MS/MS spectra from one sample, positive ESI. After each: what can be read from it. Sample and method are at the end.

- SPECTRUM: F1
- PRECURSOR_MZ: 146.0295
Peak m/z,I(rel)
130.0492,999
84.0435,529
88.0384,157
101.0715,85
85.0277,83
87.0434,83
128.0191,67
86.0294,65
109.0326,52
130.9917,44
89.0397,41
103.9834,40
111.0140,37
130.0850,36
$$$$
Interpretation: Small ions: 88.0384 C3H6NO2+. Eluted at 16 s.

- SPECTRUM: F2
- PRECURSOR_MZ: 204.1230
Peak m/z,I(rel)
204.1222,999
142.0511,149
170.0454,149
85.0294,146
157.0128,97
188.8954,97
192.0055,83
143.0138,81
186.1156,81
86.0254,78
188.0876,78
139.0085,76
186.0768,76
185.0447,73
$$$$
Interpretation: Tentative composition C9H18NO4+. Eluted at 22 s.

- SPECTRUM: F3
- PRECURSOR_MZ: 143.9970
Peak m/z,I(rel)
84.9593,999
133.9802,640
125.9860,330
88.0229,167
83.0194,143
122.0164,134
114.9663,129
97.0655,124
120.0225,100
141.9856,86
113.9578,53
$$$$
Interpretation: Reads as inorganic or metal-containing ion. Eluted at 43 s.

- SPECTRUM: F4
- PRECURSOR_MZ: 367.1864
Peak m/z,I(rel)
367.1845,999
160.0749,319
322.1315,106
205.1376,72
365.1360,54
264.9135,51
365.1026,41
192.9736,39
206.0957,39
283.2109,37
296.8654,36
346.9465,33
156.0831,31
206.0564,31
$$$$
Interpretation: The ion is C18H27N2O6+. A better scan would help confirm this. Eluted at 48 s.

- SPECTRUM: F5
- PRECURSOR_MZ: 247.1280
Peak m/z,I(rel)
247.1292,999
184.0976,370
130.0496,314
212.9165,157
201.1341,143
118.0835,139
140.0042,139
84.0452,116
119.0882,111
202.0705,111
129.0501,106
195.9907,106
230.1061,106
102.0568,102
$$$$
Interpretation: Tentative composition C10H19N2O5+. Eluted at 51 s.

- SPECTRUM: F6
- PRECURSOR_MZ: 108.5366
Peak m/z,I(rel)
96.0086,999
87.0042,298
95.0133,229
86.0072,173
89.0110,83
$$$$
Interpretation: Unknown. Eluted at 68 s.

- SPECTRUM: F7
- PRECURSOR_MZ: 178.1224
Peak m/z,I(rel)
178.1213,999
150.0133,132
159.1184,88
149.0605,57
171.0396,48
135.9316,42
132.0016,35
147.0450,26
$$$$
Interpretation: The ion is C11H16NO+. A better scan would help confirm this. Eluted at 88 s.

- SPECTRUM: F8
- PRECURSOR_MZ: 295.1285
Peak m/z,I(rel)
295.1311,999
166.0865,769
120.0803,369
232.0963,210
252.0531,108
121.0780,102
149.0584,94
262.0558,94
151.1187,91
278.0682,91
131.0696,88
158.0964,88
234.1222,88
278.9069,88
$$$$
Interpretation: Neutral losses: C5H7NO3 to 166.0865. Small ions: 158.0964 C11H12N+, 120.0803 C8H10N+. Candidate ion formulas, none certain: C14H19N2O5+ (score 0.36, explains 53%). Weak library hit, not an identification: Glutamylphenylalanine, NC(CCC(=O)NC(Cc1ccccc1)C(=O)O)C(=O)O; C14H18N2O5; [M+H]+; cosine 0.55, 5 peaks. Eluted at 95 s.

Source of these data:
Source: Citrus sinensis
Mass spectrometer: maXis 4G
Preparation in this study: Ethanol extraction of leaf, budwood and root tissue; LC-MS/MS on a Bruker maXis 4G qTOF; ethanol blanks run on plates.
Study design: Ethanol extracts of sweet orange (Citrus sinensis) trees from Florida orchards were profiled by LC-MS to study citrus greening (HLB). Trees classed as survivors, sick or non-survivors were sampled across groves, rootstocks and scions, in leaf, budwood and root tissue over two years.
Strain: Hamlin scion
Extract: ethanol
Material: Roots
Dataset: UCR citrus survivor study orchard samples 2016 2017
